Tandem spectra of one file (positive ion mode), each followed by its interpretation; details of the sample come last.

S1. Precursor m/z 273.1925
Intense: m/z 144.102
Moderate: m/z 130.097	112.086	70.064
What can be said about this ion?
Ion formula probably C12H25N4O3+. Confidence 0.51. RT = 4.4 min.
Peak assignments: 144.102 = C7H14NO2+; 130.097 = C5H12N3O+; 112.086 = C5H10N3+; 70.064 = C4H8N+

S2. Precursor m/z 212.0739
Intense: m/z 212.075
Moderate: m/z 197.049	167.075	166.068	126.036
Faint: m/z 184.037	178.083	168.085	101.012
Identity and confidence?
Losses from the precursor: CO2 to 168.085, CH2O2 to 166.068. Tentative formulas, best first: C10H14NO2S+ (72% of fragment height). The first would be C10H13NO2S as [M+H]+. Under C10H14NO2S+: peaks explained: 168.085 C9H14NS+, 166.068 C9H12NS+, 126.036 C6H8NS+. RT = 4.4 min

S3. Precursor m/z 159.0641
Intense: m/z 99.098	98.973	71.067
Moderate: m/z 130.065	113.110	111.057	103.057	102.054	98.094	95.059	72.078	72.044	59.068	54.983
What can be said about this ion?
Low-mass fragments fit 102.054 C4H8NO2+. RT = 4.4 min

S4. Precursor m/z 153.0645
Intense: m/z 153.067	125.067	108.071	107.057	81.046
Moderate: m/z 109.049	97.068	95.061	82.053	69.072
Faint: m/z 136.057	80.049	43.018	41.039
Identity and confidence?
The ion is C7H9N2O2+. This scan alone may not settle the call. RT = 4.4 min

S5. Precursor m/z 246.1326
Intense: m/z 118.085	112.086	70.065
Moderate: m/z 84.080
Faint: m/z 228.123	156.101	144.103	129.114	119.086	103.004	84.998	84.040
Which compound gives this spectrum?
The ion is C11H20NO5+. This scan alone may not settle the call. Confidence 0.97. RT = 4.4 min.
Peak assignments: 144.103 = C7H14NO2+; 118.085 = C5H12NO2+; 84.080 = C5H10N+; 70.065 = C4H8N+

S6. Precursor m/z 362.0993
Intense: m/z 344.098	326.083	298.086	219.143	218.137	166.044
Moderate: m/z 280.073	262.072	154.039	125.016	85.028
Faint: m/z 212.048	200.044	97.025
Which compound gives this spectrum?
The ion is C15H21ClNO7+. This scan alone may not settle the call. RT = 4.4 min

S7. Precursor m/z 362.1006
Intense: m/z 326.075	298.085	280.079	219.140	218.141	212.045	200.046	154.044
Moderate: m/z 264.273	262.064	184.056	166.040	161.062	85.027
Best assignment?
Ion C15H21ClNO7+, likely [M+H]+ of C15H20ClNO7; structure open. This scan alone may not settle the call. Confidence 0.87. RT = 4.4 min.
Peak assignments: 326.075 = C15H17ClNO5+ (loss of 2 H2O); 298.085 = C14H17ClNO4+ (loss of CH2O2 + H2O); 280.079 = C13H14NO6+ (loss of C2H7ClO); 262.064 = C14H13ClNO2+; 212.045 = C10H11ClNO2+; 200.046 = C9H11ClNO2+; 166.040 = C9H9ClN+; 85.027 = C4H5O2+

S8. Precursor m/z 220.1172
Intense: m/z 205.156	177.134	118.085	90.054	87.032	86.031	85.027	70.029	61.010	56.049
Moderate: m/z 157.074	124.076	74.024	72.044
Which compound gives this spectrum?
Ion formula probably C9H18NO5+. Confidence 0.66. RT = 4.4 min.
Structure candidates for C9H17NO5 [M+H]+, most likely first: pantothenic acid, CC(C)(CO)C(O)C(=O)NCCC(=O)O 36%; other 64%
Peak assignments: 124.076 = C7H10NO+ (loss of C2H8O4); 118.085 = C5H12NO2+; 90.054 = C3H8NO2+; 85.027 = C4H5O2+; 74.024 = C2H4NO2+; 72.044 = C3H6NO+; 70.029 = C3H4NO+; 56.049 = C3H6N+

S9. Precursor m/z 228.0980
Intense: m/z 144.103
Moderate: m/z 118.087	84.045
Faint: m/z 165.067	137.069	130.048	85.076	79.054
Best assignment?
Low-mass fragments fit 144.103 C7H14NO2+, 118.087 C5H12NO2+, 85.076 C4H9N2+, 84.045 C4H6NO+. Possible markers: 84.045 (glutamate or glutamine fragment). Tentative formulas, best first: C9H14N3O4+ (93% of fragment height); C7H19NO5P+ (86% of fragment height). RT = 4.4 min

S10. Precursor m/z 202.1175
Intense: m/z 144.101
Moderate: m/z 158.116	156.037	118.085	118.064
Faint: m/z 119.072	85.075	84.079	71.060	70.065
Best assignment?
Ion formula probably C8H16N3O3+. This spectrum alone may not be enough to confirm it. Confidence 0.60. RT = 4.4 min.
Structure candidates for C8H15N3O3 [M+H]+, most likely first: 2-Oxo-5-(3,3-dimethylguanidine-1-yl)pentanoic acid, CN(C)C(N)=NCCCC(=O)C(=O)O 35%; 5-(3,3'-dimethylguanidino)-2-oxopentanoate, CN=C(NC)NCCCC(=O)C(=O)O 3%; other 62%
Peak assignments: 144.101 = C7H14NO2+ (loss of CH2N2O); 118.085 = C5H12NO2+ (loss of C3H4N2O)

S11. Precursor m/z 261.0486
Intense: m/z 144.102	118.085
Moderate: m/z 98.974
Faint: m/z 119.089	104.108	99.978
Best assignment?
No annotation. RT = 4.5 min

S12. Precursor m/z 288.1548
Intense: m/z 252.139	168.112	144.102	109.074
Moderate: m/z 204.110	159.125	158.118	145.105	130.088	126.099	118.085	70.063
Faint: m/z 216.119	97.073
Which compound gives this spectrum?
Ion C12H22N3O5+, likely [M+H]+ of C12H21N3O5; structure open. This scan alone may not settle the call. Confidence 0.90. RT = 4.5 min.
Structure candidates for C12H21N3O5 [M+H]+, most likely first: CN(CCc1c[nH]cn1)C(C=O)C(O)C(O)C(O)CO (in silico) 12%; other 88%
Peak assignments: 216.119 = C10H18NO4+ (loss of C2H4N2O); 168.112 = C8H14N3O+; 158.118 = C8H16NO2+; 144.102 = C7H14NO2+; 118.085 = C5H12NO2+; 109.074 = C6H9N2+; 70.063 = C4H8N+

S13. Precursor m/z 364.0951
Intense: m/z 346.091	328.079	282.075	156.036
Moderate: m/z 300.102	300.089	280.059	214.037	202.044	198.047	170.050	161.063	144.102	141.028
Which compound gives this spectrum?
Ion formula probably C15H21ClNO7+. The selected precursor is its M+2 isotope peak. RT = 4.5 min

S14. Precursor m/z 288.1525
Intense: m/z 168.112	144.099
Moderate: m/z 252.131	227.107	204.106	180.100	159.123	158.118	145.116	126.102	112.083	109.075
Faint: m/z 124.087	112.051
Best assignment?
Ion C12H22N3O5+, likely [M+H]+ of C12H21N3O5; structure open. This scan alone may not settle the call. Confidence 0.91. RT = 4.5 min.
Structure candidates for C12H21N3O5 [M+H]+, most likely first: CN(CCc1c[nH]cn1)C(C=O)C(O)C(O)C(O)CO (in silico) 13%; other 87%
Peak assignments: 252.131 = C12H18N3O3+ (loss of 2 H2O); 180.100 = C10H14NO2+; 168.112 = C8H14N3O+; 158.118 = C8H16NO2+; 144.099 = C7H14NO2+; 126.102 = C6H12N3+; 124.087 = C6H10N3+; 109.075 = C6H9N2+

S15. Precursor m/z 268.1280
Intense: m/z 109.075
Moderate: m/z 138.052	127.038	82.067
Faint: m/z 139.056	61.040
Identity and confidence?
Tentative formulas, best first: C12H18N3O4+ (79% of fragment height). The first would be C12H17N3O4 as [M+H]+. Under C12H18N3O4+: peaks explained: 127.038 C6H7O3+, 109.075 C6H9N2+. RT = 4.5 min

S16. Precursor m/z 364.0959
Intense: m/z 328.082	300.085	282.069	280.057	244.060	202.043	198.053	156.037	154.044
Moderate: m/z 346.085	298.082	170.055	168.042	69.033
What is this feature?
Ion formula probably C12H18N3O10+. Confidence 0.69. RT = 4.5 min.
Peak assignments: 346.085 = C12H16N3O9+ (loss of H2O); 282.069 = C11H12N3O6+ (loss of CH6O4); 280.057 = C11H10N3O6+ (loss of CH8O4); 202.043 = C6H8N3O5+; 170.055 = C6H8N3O3+; 168.042 = C11H6NO+; 69.033 = C4H5O+

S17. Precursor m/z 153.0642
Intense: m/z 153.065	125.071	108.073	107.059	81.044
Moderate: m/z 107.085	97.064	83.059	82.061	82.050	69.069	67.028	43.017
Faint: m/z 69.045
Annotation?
Ion C7H9N2O2+, likely [M+H]+ of C7H8N2O2; structure open. This scan alone may not settle the call. Confidence 0.89. RT = 4.5 min.
Peak assignments: 153.065 = C7H9N2O2+ precursor; 125.071 = C6H9N2O+ (loss of CO); 107.059 = C6H7N2+ (loss of CH2O2); 97.064 = C6H9O+ (loss of CN2O); 83.059 = C4H7N2+ (loss of C3H2O2); 81.044 = C4H5N2+ (loss of C3H4O2); 69.069 = C5H9+ (loss of C2N2O2); 69.045 = C3H5N2+ (loss of C4H4O2); 67.028 = C3H3N2+ (loss of C4H6O2); 43.017 = C2H3O+

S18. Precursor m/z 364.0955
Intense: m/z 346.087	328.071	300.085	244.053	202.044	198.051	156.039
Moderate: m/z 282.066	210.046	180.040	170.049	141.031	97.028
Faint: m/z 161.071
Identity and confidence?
Ion formula probably C12H18N3O10+. Confidence 0.69. RT = 4.5 min.
Peak assignments: 346.087 = C12H16N3O9+ (loss of H2O); 244.053 = C8H10N3O6+; 202.044 = C6H8N3O5+; 198.051 = C7H8N3O4+; 180.040 = C7H6N3O3+; 161.071 = C9H9N2O+; 156.039 = C5H6N3O3+; 97.028 = C5H5O2+

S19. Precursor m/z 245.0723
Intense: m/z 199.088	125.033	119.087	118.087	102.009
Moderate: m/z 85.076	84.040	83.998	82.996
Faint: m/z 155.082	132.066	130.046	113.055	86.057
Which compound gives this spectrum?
Low-mass fragments fit 118.087 C5H12NO2+, 85.076 C4H9N2+. RT = 4.5 min

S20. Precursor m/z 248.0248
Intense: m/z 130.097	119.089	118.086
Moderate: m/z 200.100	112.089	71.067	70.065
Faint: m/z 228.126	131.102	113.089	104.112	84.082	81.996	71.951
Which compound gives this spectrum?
Unknown. RT = 4.5 min

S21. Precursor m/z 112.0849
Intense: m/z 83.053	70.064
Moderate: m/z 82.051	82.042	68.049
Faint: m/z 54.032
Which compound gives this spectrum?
Ion C5H10N3+, likely [M+H]+ of C5H9N3; structure open. This scan alone may not settle the call. Confidence 0.88. RT = 4.5 min.
Structure candidates for C5H9N3 [M+H]+, most likely first: 6-methyl-4,5-dihydropyrimidin-2-amine, CC1=NC(N)=NCC1 15%; Histamine, NCCc1c[nH]cn1 6%; 2,5-dihydropyrrole-1-carboximidamide, N=C(N)N1CC=CC1 5%; 4,5-dimethyl-1H-imidazol-2-amine, Cc1nc(N)[nH]c1C 3%; other 71%
Peak assignments: 70.064 = C4H8N+ (loss of CH2N2); 68.049 = C4H6N+ (loss of CH4N2)

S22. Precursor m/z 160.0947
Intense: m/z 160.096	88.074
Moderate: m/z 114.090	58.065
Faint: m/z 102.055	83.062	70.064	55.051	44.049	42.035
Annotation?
Likely Betonicine, C[N+]1(C)CC(O)CC1C(=O)[O-] (C7H13NO3, [M+H]+). Confidence 0.83. RT = 4.7 min.
Structure candidates, most likely first: Betonicine, C[N+]1(C)CC(O)CC1C(=O)[O-] as [M+H]+ 83%; 4-methyl-1,4-oxazepane-6-carboxylic acid, CN1CCOCC(C(=O)O)C1 as [M+H]+ 5%; 4-hydroxy-1,1-dimethyl-3-pyrrolidin-1-iumcarboxylic acid, C[N+]1(C)CC(O)C(C(=O)O)C1 as [M]+ 4%; other 8%
Peak assignments: 160.096 = C7H14NO3+ precursor; 114.090 = C6H12NO+ (loss of CH2O2); 102.055 = C4H8NO2+ (loss of C3H6O); 88.074 = C4H10NO+ (loss of C3H4O2); 70.064 = C4H8N+ pyrrolinium (proline/pyrrolidine immonium); 58.065 = C3H8N+ dimethyliminium; 44.049 = C2H6N+; 42.035 = C2H4N+

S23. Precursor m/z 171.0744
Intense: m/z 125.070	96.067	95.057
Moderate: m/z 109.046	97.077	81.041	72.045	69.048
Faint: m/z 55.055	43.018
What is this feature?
Tentatively 1-methyl-5-imidazolelactic acid, Cn1cncc1CC(O)C(=O)O (C7H10N2O3, [M+H]+). Confidence 0.62. RT = 4.7 min.
Structure candidates for C7H10N2O3 [M+H]+, most likely first: 1-methyl-5-imidazolelactic acid, Cn1cncc1CC(O)C(=O)O 62%; 2-hydroxy-3-(1-methylimidazol-4-yl)propanoic acid, Cn1cnc(CC(O)C(=O)O)c1 7%; other 31%
Peak assignments: 125.070 = C6H9N2O+ (loss of CH2O2); 97.077 = C5H9N2+ (loss of C2H2O3); 72.045 = C3H6NO+ (loss of C4H5NO2); 55.055 = C4H7+; 43.018 = C2H3O+

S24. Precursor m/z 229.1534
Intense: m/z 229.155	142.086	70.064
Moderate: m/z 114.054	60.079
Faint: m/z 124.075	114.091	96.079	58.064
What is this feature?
[M]+ of C11H21N2O3; a weak lead is Tmap, CC(C(=O)N1CCCC1C(=O)[O-])[N+](C)(C)C or something close to it. Confidence 0.51. RT = 4.7 min.
Structure candidates for C11H20N2O3 [M]+, most likely first: Tmap, CC(C(=O)N1CCCC1C(=O)[O-])[N+](C)(C)C 41%; other 59%
Peak assignments: 229.155 = C11H21N2O3+ precursor; 142.086 = C7H12NO2+ (loss of C4H9NO); 124.075 = C7H10NO+; 114.054 = C5H8NO2+; 96.079 = C6H10N+; 70.064 = C4H8N+; 60.079 = C3H10N+; 58.064 = C3H8N+

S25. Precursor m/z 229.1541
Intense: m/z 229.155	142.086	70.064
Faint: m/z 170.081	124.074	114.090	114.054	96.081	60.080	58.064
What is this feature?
Ion C11H21N2O3+, likely [M+H]+ of C11H20N2O3; structure open. Confidence 0.88. RT = 4.8 min.
Peak assignments: 229.155 = C11H21N2O3+ precursor; 170.081 = C8H12NO3+ (loss of C3H9N); 142.086 = C7H12NO2+ (loss of C4H9NO); 124.074 = C7H10NO+; 114.054 = C5H8NO2+; 70.064 = C4H8N+; 60.080 = C3H10N+; 58.064 = C3H8N+

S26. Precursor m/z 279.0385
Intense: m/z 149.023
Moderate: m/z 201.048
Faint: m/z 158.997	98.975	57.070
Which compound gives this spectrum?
Low-mass fragments fit 57.070 C4H9+. Tentative formulas, best first: C12H11N2O4S+ (100% of fragment height). RT = 4.8 min

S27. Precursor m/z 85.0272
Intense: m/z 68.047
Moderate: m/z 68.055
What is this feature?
Ion formula probably C4H5O2+. May be an in-source fragment. RT = 4.8 min

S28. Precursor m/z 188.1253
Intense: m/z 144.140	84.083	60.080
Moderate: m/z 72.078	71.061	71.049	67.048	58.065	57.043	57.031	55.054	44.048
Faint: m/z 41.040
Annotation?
Low-mass fragments fit 60.080 C3H10N+, 55.054 C4H7+, 44.048 C2H6N+. RT = 4.9 min

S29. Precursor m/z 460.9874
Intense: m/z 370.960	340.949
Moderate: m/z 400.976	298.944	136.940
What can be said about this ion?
Reads as inorganic or metal-containing ion. Confidence 0.80. RT = 4.9 min

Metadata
Study design: Metabolites in vinegar were profiled by UPLC-QTOF-MS.
Preparation in this study: UPLC-QTOF-MS of vinegar, positive mode.
Method: positive mode UPLC-QTOF
Run type: pooled QC
Dataset: Analysis of metabolites in vinegar using UPLC-Qtof-MS
MassIVE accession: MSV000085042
